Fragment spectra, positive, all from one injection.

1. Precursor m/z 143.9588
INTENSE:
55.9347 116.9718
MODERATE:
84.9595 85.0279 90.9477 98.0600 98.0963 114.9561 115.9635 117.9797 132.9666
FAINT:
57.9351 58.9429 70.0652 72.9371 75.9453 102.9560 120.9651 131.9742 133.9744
Reads as inorganic or metal-containing ion. tR 6.9 min.

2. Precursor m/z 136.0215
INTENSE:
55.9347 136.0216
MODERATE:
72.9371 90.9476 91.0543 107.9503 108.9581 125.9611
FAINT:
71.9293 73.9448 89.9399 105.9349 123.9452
Reads as inorganic or metal-containing ion. tR 7.0 min.

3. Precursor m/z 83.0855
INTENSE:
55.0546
Ion C6H11+, likely [M+H-H2O]+ of C6H12O; structure open. A better scan would help confirm this. tR 7.0 min.
Structure candidates for C6H12O [M+H-H2O]+, most likely first: 3-Hexen-1-ol, CCC=CCCO, p=0.19 | 1-hexen-3-ol, C=CC(O)CCC, p=0.08 | Cyclohexanol, OC1CCCCC1, p=0.05 | 3-Methyl-1-penten-3-ol, C=CC(C)(O)CC, p=0.03 | something else, p=0.65
Fragment ions: 55.0546 = C4H7+ (C2H4 lost)

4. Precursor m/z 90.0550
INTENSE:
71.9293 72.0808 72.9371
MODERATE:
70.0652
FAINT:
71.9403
Ion formula probably C3H8NO2+. Some main peaks are unassigned, so the spectrum may be mixed. tR 7.1 min.

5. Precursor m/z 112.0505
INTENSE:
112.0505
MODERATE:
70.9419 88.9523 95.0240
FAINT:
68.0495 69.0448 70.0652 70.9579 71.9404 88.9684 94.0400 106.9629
Ion C4H6N3O+, likely [M+H]+ of C4H5N3O; structure open. tR 7.2 min.

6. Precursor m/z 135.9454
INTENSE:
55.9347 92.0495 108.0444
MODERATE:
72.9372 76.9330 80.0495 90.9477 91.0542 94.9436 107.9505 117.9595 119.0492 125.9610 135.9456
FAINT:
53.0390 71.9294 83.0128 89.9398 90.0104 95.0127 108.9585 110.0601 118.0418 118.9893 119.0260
No formula scored well. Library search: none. tR 7.2 min.

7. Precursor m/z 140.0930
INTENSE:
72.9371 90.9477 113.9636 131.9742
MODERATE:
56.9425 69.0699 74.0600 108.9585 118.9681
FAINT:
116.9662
Small ions: 74.0600 C3H8NO+, 69.0699 C5H9+. No formula scored well. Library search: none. tR 7.2 min.

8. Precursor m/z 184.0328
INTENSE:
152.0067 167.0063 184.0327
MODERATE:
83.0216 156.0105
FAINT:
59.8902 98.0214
[M+Na]+ of C4H7N3O4; best candidate, uncertain: methyl N-(carbamoylcarbamoyl)carbamate, COC(=O)NC(=O)NC(N)=O. Class: Carboxylic acids and derivatives. tR 7.5 min.
Structure candidates for C4H7N3O4 [M+Na]+, most likely first: methyl N-(carbamoylcarbamoyl)carbamate, COC(=O)NC(=O)NC(N)=O, p=0.55 | something else, p=0.45
Fragment ions: 98.0214 = C2H5NNaO2+ (C2H2N2O2 lost) | 152.0067 = C3H3N3NaO3+ (CH4O lost) | 167.0063 = C4H4N2NaO4+ (NH3 lost) | 184.0327 = precursor

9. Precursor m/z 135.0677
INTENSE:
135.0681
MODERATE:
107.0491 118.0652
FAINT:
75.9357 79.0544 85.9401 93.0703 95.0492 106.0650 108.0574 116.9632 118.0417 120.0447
Neutral losses: NH3 to 118.0417, HCN to 108.0574. Small ions: 118.0652 C8H8N+, 107.0491 C7H7O+, 106.0650 C7H8N+, 95.0492 C6H7O+, 93.0703 C7H9+, 79.0544 C6H7+. No formula scored well. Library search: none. tR 7.5 min.

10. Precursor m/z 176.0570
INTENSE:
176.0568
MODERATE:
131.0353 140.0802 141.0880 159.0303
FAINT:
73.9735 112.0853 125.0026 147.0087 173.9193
Neutral losses: NH3 to 159.0303, HCl to 140.0802, CH3NO to 131.0353. No formula scored well. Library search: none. tR 7.5 min.

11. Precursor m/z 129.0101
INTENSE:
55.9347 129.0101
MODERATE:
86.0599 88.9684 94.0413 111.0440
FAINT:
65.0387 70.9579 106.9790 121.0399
The ion is C6H6ClO+. May be an in-source fragment. tR 7.5 min.

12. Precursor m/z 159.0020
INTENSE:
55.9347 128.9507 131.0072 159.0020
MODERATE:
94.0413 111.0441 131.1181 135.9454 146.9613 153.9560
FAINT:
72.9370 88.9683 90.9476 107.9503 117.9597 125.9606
Neutral losses: CO to 131.0072. No formula scored well. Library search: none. tR 7.5 min.

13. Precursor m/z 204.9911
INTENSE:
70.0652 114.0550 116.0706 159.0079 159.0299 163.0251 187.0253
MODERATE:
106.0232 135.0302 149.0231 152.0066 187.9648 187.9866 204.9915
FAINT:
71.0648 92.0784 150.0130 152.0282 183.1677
Neutral losses: NH3 to 187.9648. No formula scored well. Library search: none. tR 7.6 min.

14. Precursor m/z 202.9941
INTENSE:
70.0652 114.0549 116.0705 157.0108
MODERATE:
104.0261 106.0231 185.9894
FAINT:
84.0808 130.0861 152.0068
No formula scored well. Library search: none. tR 7.6 min.

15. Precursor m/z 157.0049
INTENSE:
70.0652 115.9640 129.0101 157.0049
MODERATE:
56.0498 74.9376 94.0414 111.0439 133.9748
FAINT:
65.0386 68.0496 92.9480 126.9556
Neutral losses: CO to 129.0101. No formula scored well. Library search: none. tR 7.6 min.

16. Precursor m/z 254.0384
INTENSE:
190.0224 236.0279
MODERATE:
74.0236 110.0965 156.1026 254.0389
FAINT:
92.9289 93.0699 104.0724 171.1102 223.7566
Neutral losses: H2O to 236.0279, CH2O2 + H2O to 190.0224. Small ions: 74.0236 C2H4NO2+. No formula scored well. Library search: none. tR 7.8 min.

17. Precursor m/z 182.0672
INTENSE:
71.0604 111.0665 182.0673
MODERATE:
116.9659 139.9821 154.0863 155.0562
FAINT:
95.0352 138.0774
Ion C6H8N5O2+, likely [M+H]+ of C6H7N5O2; structure open. tR 8.0 min.
Structure candidates for C6H7N5O2 [M+H]+, most likely first: CN(C)c1nc2nonc2[nH]c1=O (in silico), p=0.14 | something else, p=0.86
Fragment ions: 71.0604 = C3H7N2+ | 111.0665 = C4H7N4+ (C2HNO2 lost) | 138.0774 = C5H8N5+ (CO2 lost) | 155.0562 = C5H7N4O2+ (HCN lost) | 182.0673 = precursor

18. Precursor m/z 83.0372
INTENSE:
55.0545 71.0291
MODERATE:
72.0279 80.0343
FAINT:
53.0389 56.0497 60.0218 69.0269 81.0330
Small ions: 53.0389 C4H5+. No formula scored well. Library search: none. tR 8.2 min.

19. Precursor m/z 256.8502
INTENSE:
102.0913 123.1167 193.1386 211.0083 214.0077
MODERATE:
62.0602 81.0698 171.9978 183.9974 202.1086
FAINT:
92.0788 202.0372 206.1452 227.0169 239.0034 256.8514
No formula scored well. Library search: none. tR 8.2 min.

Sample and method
Organism: Homo sapiens
Material: plasma
Method: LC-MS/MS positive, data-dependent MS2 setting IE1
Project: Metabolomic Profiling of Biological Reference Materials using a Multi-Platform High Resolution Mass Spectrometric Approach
Tags: Metabolomics, Biofluid
